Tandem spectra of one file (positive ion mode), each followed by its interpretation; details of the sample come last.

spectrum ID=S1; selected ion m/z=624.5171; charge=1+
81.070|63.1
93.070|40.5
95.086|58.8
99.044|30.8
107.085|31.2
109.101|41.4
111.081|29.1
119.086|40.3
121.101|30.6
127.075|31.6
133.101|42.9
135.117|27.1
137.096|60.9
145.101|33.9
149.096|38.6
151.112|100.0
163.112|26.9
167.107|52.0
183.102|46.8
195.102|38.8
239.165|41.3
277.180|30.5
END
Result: Best ion formula, uncertain: C37H70NO6+. Confidence 0.60. RT = 404 s.
Peak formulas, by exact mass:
  277.180 = C17H25O3+
  239.165 = C14H23O3+
  195.102 = C11H15O3+
  183.102 = C10H15O3+
  167.107 = C10H15O2+
  163.112 = C11H15O+
  151.112 = C10H15O+
  149.096 = C10H13O+
  145.101 = C11H13+
  137.096 = C9H13O+
  135.117 = C10H15+
  127.075 = C7H11O2+
  119.086 = C9H11+
  111.081 = C7H11O+
  109.101 = C8H13+
  107.085 = C8H11+
  99.044 = C5H7O2+
  95.086 = C7H11+
  93.070 = C7H9+
  81.070 = C6H9+

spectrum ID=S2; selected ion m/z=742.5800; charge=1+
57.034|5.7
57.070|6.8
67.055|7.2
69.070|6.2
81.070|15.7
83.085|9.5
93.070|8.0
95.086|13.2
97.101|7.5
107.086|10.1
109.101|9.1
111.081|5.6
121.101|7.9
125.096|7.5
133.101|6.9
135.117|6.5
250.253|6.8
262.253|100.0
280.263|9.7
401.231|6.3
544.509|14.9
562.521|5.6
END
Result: Probably HexCer 36:2;O3, C42H79NO9, as [M+H]+. Confidence 0.82. RT = 403 s.
Peak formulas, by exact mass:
  562.521 = C36H68NO3+ (C6H12O6 lost)
  544.509 = C36H66NO2+ (C6H14O7 lost)
  401.231 = C24H33O5+
  280.263 = C18H34NO+
  262.253 = C18H32N+
  250.253 = C17H32N+
  135.117 = C10H15+
  111.081 = C7H11O+
  109.101 = C8H13+
  107.086 = C8H11+
  97.101 = C7H13+
  95.086 = C7H11+
  93.070 = C7H9+
  83.085 = C6H11+
  81.070 = C6H9+
  69.070 = C5H9+
  67.055 = C5H7+
  57.070 = C4H9+
  57.034 = C3H5O+

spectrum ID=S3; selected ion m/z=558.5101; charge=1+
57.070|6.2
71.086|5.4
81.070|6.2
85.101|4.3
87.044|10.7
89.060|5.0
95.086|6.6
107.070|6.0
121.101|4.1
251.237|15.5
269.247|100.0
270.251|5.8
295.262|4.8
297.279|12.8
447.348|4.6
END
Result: Best ion formula, uncertain: C33H68NO5+. Confidence 0.77. RT = 404 s.
Peak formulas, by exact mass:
  297.279 = C19H37O2+
  295.262 = C19H35O2+
  269.247 = C17H33O2+
  251.237 = C17H31O+
  107.070 = C4H11O3+
  95.086 = C7H11+
  87.044 = C4H7O2+
  85.101 = C6H13+
  81.070 = C6H9+
  71.086 = C5H11+
  57.070 = C4H9+

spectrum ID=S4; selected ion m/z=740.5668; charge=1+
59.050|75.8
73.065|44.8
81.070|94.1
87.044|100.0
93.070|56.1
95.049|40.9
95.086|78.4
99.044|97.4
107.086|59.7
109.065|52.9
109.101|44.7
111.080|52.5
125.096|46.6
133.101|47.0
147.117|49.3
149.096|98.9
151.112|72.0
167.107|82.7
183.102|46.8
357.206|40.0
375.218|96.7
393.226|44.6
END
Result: Probably HexCer 34:0;O3, C40H79NO9, as [M+Na]+. This ion alone may not settle the call. Confidence 0.74. RT = 410 s.
Peak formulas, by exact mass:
  375.218 = C22H31O5+
  357.206 = C22H29O4+
  183.102 = C10H15O3+
  167.107 = C10H15O2+
  151.112 = C10H15O+
  149.096 = C10H13O+
  147.117 = C11H15+
  111.080 = C7H11O+
  109.101 = C8H13+
  109.065 = C7H9O+
  107.086 = C8H11+
  99.044 = C5H7O2+
  95.086 = C7H11+
  95.049 = C6H7O+
  93.070 = C7H9+
  87.044 = C4H7O2+
  81.070 = C6H9+
  73.065 = C4H9O+
  59.050 = C3H7O+

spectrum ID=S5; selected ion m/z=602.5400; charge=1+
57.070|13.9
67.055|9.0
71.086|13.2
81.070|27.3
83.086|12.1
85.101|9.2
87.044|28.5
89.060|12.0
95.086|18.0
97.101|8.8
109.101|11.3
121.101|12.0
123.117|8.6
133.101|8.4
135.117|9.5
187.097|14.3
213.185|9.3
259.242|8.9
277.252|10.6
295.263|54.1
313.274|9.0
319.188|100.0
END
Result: Low-mass fragments fit 135.117 C10H15+, 123.117 C9H15+, 109.101 C8H13+, 97.101 C7H13+, 95.086 C7H11+, 89.060 C4H9O2+, 87.044 C4H7O2+, 85.101 C6H13+, 83.086 C6H11+, 81.070 C6H9+, 71.086 C5H11+, 67.055 C5H7+, 57.070 C4H9+. RT = 405 s

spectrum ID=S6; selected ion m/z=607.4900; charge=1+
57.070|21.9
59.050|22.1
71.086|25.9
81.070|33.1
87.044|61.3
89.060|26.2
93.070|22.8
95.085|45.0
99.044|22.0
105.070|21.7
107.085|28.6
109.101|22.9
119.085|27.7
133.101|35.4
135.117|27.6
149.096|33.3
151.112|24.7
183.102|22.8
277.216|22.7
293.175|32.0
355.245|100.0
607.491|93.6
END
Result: Best ion formula, uncertain: C37H67O6+. A better scan would help confirm this. Confidence 0.63. RT = 406 s.
Peak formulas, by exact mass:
  607.491 = C37H67O6+ precursor
  293.175 = C17H25O4+
  277.216 = C18H29O2+
  183.102 = C10H15O3+
  151.112 = C10H15O+
  149.096 = C10H13O+
  135.117 = C10H15+
  119.085 = C9H11+
  109.101 = C8H13+
  107.085 = C8H11+
  105.070 = C8H9+
  99.044 = C5H7O2+
  95.085 = C7H11+
  93.070 = C7H9+
  87.044 = C4H7O2+
  81.070 = C6H9+
  71.086 = C5H11+
  59.050 = C3H7O+
  57.070 = C4H9+

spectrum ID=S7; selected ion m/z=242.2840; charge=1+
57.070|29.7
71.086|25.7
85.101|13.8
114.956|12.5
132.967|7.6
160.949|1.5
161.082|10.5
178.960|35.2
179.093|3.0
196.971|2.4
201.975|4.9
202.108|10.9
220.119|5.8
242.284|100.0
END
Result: The ion is C16H36N+. RT = 408 s

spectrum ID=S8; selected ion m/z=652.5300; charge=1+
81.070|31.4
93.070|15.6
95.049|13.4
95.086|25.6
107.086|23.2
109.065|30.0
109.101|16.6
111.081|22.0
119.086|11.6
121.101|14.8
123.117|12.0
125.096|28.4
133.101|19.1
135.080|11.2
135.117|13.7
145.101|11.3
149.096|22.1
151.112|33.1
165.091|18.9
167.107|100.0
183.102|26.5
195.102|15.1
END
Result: Best ion formula, uncertain: C42H70NO4+. This ion alone may not settle the call. Confidence 0.65. RT = 410 s.
Peak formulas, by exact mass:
  195.102 = C11H15O3+
  183.102 = C10H15O3+
  167.107 = C10H15O2+
  165.091 = C10H13O2+
  151.112 = C10H15O+
  149.096 = C10H13O+
  145.101 = C11H13+
  135.117 = C10H15+
  135.080 = C9H11O+
  123.117 = C9H15+
  119.086 = C9H11+
  111.081 = C7H11O+
  109.101 = C8H13+
  109.065 = C7H9O+
  107.086 = C8H11+
  95.086 = C7H11+
  95.049 = C6H7O+
  93.070 = C7H9+
  81.070 = C6H9+

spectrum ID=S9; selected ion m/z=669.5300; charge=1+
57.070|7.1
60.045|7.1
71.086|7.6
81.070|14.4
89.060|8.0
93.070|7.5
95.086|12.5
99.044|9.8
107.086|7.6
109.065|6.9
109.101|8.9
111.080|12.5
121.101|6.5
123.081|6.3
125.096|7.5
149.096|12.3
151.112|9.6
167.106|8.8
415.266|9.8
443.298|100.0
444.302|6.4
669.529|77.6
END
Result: Low-mass fragments fit 149.096 C10H13O+, 109.101 C8H13+, 109.065 C7H9O+, 107.086 C8H11+, 99.044 C5H7O2+, 95.086 C7H11+, 93.070 C7H9+, 89.060 C4H9O2+, 81.070 C6H9+, 71.086 C5H11+, 60.045 C2H6NO+, 57.070 C4H9+. RT = 397 s

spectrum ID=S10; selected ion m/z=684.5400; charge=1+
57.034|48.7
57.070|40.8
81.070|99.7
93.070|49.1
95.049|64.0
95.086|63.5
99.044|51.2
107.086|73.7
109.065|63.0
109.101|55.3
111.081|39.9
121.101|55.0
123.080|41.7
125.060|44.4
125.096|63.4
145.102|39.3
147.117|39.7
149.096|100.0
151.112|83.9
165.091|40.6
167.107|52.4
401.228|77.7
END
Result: Best ion formula, uncertain: C39H74NO8+. Confidence 0.65. RT = 396 s.
Peak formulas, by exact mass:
  167.107 = C10H15O2+
  165.091 = C10H13O2+
  151.112 = C10H15O+
  149.096 = C10H13O+
  147.117 = C11H15+
  145.102 = C11H13+
  125.060 = C7H9O2+
  111.081 = C7H11O+
  109.101 = C8H13+
  109.065 = C7H9O+
  107.086 = C8H11+
  99.044 = C5H7O2+
  95.086 = C7H11+
  95.049 = C6H7O+
  93.070 = C7H9+
  81.070 = C6H9+
  57.070 = C4H9+
  57.034 = C3H5O+

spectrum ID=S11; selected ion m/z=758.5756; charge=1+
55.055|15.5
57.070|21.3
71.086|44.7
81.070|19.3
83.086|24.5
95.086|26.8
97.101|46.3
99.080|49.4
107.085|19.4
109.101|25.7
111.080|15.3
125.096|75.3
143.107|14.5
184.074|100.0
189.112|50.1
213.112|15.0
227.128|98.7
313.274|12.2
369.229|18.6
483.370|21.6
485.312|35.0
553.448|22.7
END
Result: Low-mass fragments fit 143.107 C8H15O2+, 111.080 C7H11O+, 109.101 C8H13+, 107.085 C8H11+, 99.080 C6H11O+, 97.101 C7H13+, 95.086 C7H11+, 83.086 C6H11+, 81.070 C6H9+, 71.086 C5H11+, 57.070 C4H9+, 55.055 C4H7+. RT = 401 s

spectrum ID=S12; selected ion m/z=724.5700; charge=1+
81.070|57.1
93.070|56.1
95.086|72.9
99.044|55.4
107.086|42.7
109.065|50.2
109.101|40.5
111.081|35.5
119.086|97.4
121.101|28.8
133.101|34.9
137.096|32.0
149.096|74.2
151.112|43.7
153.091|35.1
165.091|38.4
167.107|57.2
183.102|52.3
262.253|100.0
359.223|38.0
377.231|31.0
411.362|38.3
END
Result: A weak lead: HexCer 36:3;O2, C42H77NO8, [M+H]+. A better scan would help confirm this. Confidence 0.53. RT = 400 s.
Peak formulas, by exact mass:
  377.231 = C22H33O5+
  359.223 = C22H31O4+
  262.253 = C18H32N+
  183.102 = C10H15O3+
  167.107 = C10H15O2+
  165.091 = C10H13O2+
  153.091 = C9H13O2+
  151.112 = C10H15O+
  149.096 = C10H13O+
  137.096 = C9H13O+
  119.086 = C9H11+
  111.081 = C7H11O+
  109.101 = C8H13+
  109.065 = C7H9O+
  107.086 = C8H11+
  99.044 = C5H7O2+
  95.086 = C7H11+
  93.070 = C7H9+
  81.070 = C6H9+

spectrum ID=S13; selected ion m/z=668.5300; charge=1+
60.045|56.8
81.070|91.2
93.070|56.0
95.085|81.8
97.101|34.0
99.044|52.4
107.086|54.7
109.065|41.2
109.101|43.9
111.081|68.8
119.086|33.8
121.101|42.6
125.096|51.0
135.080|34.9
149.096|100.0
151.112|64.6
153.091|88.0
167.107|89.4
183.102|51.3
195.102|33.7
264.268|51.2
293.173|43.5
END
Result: Ranked ion formulas (unconfirmed): C35H74NO10+ (score 0.19, explains 96%). Low-mass fragments fit 149.096 C10H13O+, 119.086 C9H11+, 111.081 C7H11O+, 109.101 C8H13+, 107.086 C8H11+, 99.044 C5H7O2+, 97.101 C7H13+, 95.085 C7H11+, 93.070 C7H9+, 81.070 C6H9+, 60.045 C2H6NO+. RT = 410 s

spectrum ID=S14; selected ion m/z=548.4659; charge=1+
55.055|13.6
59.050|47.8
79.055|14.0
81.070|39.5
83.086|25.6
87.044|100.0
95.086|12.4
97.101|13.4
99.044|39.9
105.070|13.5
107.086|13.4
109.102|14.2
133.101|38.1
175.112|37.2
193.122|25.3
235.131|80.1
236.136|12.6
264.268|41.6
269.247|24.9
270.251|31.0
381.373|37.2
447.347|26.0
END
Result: Low-mass fragments fit 109.102 C8H13+, 107.086 C8H11+, 105.070 C8H9+, 99.044 C5H7O2+, 97.101 C7H13+, 95.086 C7H11+, 87.044 C4H7O2+, 83.086 C6H11+, 81.070 C6H9+, 79.055 C6H7+, 59.050 C3H7O+, 55.055 C4H7+. RT = 416 s

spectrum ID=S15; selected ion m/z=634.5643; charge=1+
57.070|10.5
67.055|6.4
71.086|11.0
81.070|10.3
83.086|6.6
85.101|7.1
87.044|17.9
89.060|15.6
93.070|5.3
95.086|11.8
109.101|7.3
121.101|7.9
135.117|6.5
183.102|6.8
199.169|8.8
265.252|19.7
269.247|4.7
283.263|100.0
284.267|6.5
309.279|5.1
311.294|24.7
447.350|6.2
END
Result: Ranked ion formulas (unconfirmed): C36H76NO7+ (score 0.09, explains 93%). Low-mass fragments fit 135.117 C10H15+, 109.101 C8H13+, 95.086 C7H11+, 93.070 C7H9+, 89.060 C4H9O2+, 87.044 C4H7O2+, 85.101 C6H13+, 83.086 C6H11+, 81.070 C6H9+, 71.086 C5H11+, 67.055 C5H7+, 57.070 C4H9+. Often a marker: 89.060 (polyethylene glycol unit); isomers are possible. RT = 415 s

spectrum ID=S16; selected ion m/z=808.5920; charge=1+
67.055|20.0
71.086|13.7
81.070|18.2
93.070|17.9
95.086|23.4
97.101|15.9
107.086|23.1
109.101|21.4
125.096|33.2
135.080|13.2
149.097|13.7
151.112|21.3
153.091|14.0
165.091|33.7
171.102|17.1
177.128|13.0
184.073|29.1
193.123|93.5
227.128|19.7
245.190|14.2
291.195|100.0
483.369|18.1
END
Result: Low-mass fragments fit 171.102 C9H15O3+, 151.112 C10H15O+, 149.097 C10H13O+, 109.101 C8H13+, 107.086 C8H11+, 97.101 C7H13+, 95.086 C7H11+, 93.070 C7H9+, 81.070 C6H9+, 71.086 C5H11+, 67.055 C5H7+. RT = 405 s

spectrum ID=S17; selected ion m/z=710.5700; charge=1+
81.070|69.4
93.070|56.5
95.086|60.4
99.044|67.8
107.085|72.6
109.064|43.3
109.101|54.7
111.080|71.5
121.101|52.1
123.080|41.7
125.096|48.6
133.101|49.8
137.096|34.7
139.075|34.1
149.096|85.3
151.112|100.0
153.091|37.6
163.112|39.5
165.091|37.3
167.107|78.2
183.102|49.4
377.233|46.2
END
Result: Ranked ion formulas (unconfirmed): C45H76NO5+ (score 0.36, explains 100%). Low-mass fragments fit 163.112 C11H15O+, 149.096 C10H13O+, 111.080 C7H11O+, 109.101 C8H13+, 107.085 C8H11+, 99.044 C5H7O2+, 95.086 C7H11+, 93.070 C7H9+, 81.070 C6H9+. RT = 413 s

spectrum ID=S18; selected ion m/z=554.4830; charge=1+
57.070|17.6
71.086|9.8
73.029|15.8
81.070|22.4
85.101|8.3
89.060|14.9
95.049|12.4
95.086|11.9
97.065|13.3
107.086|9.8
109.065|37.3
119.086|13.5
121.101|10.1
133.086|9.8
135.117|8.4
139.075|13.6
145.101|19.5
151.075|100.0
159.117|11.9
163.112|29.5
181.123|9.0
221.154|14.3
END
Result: Low-mass fragments fit 163.112 C11H15O+, 159.117 C12H15+, 145.101 C11H13+, 135.117 C10H15+, 119.086 C9H11+, 109.065 C7H9O+, 107.086 C8H11+, 97.065 C6H9O+, 95.086 C7H11+, 95.049 C6H7O+, 89.060 C4H9O2+, 85.101 C6H13+, 81.070 C6H9+, 73.029 C3H5O2+, 71.086 C5H11+, 57.070 C4H9+. RT = 395 s

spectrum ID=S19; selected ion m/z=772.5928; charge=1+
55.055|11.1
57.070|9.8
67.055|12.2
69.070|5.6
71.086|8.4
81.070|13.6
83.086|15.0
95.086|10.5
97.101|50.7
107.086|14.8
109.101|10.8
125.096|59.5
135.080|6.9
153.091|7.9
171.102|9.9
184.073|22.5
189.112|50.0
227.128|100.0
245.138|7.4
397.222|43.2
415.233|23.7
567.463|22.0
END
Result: Best ion formula, uncertain: C43H82NO10+. RT = 412 s.
Peak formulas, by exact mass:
  567.463 = C34H63O6+
  415.233 = C21H35O8+
  397.222 = C21H33O7+
  245.138 = C12H21O5+
  227.128 = C12H19O4+
  189.112 = C9H17O4+
  184.073 = C9H12O4+•
  171.102 = C9H15O3+
  153.091 = C9H13O2+
  135.080 = C9H11O+
  109.101 = C8H13+
  107.086 = C8H11+
  97.101 = C7H13+
  95.086 = C7H11+
  83.086 = C6H11+
  81.070 = C6H9+
  71.086 = C5H11+
  69.070 = C5H9+
  67.055 = C5H7+
  57.070 = C4H9+
  55.055 = C4H7+

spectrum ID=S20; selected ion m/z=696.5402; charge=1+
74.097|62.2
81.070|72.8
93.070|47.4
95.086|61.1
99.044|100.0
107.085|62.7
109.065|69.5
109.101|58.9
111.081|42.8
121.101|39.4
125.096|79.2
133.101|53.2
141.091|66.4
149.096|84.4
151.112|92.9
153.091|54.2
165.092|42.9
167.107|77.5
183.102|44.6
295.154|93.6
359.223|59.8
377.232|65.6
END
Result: Ranked ion formulas (unconfirmed): C40H74NO8+ (score 0.85, explains 100%). Top candidate: [M+H]+ of C40H73NO8. If C40H74NO8+: main product ions: 377.232 C22H33O5+, 359.223 C22H31O4+, 295.154 C16H23O5+, 183.102 C10H15O3+, 167.107 C10H15O2+, 165.092 C10H13O2+, 153.091 C9H13O2+, 151.112 C10H15O+, 149.096 C10H13O+, 141.091 C8H13O2+, 111.081 C7H11O+, 109.101 C8H13+, 109.065 C7H9O+, 107.085 C8H11+, 99.044 C5H7O2+, 95.086 C7H11+, 93.070 C7H9+, 81.070 C6H9+, 74.097 C4H12N+. RT = 410 s

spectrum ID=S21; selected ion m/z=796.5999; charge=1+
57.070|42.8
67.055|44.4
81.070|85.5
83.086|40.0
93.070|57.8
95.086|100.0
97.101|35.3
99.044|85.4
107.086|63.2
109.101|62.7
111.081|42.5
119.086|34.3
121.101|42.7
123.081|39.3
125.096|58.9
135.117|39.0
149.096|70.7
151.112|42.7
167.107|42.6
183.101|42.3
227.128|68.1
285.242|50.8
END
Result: Low-mass fragments fit 151.112 C10H15O+, 149.096 C10H13O+, 135.117 C10H15+, 119.086 C9H11+, 111.081 C7H11O+, 109.101 C8H13+, 107.086 C8H11+, 99.044 C5H7O2+, 97.101 C7H13+, 95.086 C7H11+, 93.070 C7H9+, 83.086 C6H11+, 81.070 C6H9+, 67.055 C5H7+, 57.070 C4H9+. RT = 405 s

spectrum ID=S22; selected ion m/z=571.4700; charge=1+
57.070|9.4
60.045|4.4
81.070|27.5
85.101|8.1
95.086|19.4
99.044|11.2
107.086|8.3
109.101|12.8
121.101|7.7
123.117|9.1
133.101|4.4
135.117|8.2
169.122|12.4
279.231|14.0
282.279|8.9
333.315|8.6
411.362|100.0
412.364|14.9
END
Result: Ranked ion formulas (unconfirmed): C32H63N2O6+ (score 0.23, explains 94%); C37H63O4+ (score 0.20, explains 87%). Low-mass fragments fit 135.117 C10H15+, 123.117 C9H15+, 109.101 C8H13+, 107.086 C8H11+, 99.044 C5H7O2+, 95.086 C7H11+, 85.101 C6H13+, 81.070 C6H9+, 57.070 C4H9+. RT = 415 s

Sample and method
Sample origin: Homo sapiens
Instrument: Q Exactive
Method: C18 positive ESI, Q Exactive
Extract: ethanol-water (9:1)
Clinical group: healthy
Material: oral cavity
Study: Amerindians UrbanizationGradient
